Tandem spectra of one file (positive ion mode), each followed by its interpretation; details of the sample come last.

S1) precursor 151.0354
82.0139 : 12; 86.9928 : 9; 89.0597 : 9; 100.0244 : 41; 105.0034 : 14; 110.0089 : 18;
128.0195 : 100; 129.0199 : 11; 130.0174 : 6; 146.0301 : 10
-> Likely magnesium adduct ion: MgC5H7N2O2+. (p = 0.79). tR 339 s.

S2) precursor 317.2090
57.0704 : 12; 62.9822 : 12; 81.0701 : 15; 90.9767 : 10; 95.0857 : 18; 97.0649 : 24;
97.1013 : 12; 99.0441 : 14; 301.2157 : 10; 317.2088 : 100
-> Ion C18H30NaO3+, likely [M+Na]+ of C18H30O3; structure open. This scan alone may not settle the call. (p = 0.82). tR 341 s.
Peak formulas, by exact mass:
  317.2088 = C18H30NaO3+ precursor
  99.0441 = C5H7O2+
  97.1013 = C7H13+
  97.0649 = C6H9O+
  95.0857 = C7H11+
  81.0701 = C6H9+
  57.0704 = C4H9+

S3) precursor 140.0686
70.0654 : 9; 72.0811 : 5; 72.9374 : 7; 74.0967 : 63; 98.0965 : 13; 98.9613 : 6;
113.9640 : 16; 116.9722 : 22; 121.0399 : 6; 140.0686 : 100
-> Small ions: 72.0811 C4H10N+, 70.0654 C4H8N+. tR 347 s.

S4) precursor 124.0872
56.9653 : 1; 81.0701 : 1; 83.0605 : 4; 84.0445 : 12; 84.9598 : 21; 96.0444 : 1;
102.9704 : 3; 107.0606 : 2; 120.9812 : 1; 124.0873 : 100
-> Best ion formula, uncertain: C6H10N3+. This spectrum alone may not be enough to confirm it. tR 348 s.

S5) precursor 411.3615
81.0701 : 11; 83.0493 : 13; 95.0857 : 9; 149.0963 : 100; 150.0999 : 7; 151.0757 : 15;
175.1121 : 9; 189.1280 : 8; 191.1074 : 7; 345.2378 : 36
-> Best ion formula, uncertain: C29H47O+. (p = 0.70). tR 350 s.
Peak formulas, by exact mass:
  189.1280 = C13H17O+
  175.1121 = C12H15O+
  149.0963 = C10H13O+
  95.0857 = C7H11+
  83.0493 = C5H7O+
  81.0701 = C6H9+

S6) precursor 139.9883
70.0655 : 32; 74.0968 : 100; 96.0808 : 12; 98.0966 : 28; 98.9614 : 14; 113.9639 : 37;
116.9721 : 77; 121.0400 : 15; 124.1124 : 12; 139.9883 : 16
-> Reads as inorganic or metal-containing ion. This scan alone may not settle the call. (p = 0.78). tR 353 s.

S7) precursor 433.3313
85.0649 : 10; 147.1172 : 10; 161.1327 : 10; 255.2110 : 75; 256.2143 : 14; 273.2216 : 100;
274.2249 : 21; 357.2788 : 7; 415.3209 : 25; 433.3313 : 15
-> [M+H]+ of C27H44O4; a weak lead is Barbourgenin, CC1C2C(CC3C4CCC5CC(O)CCC5(C)C4CCC32C)OC12CCC(CO)CO2 or something close to it. (p = 0.50). tR 355 s.
Peak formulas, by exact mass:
  433.3313 = C27H45O4+ precursor
  415.3209 = C27H43O3+
  357.2788 = C24H37O2+
  273.2216 = C19H29O+
  255.2110 = C19H27+
  161.1327 = C12H17+
  147.1172 = C11H15+
  85.0649 = C5H9O+

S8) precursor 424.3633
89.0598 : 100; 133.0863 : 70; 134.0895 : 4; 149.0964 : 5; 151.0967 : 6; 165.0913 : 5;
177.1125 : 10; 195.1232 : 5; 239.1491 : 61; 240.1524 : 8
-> [M+NH4]+ of C22H46O6; probably Laureth-5, CCCCCCCCCCCCOCCOCCOCCOCCOCCO or a near isomer. Class: Organooxygen compounds. (p = 0.77). tR 357 s.
Possible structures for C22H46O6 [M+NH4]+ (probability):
  77% Laureth-5, CCCCCCCCCCCCOCCOCCOCCOCCOCCO
  23% none of these
Peak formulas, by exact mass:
  239.1491 = C10H23O6+
  195.1232 = C8H19O5+
  165.0913 = C10H13O2+
  151.0967 = C6H15O4+
  149.0964 = C10H13O+

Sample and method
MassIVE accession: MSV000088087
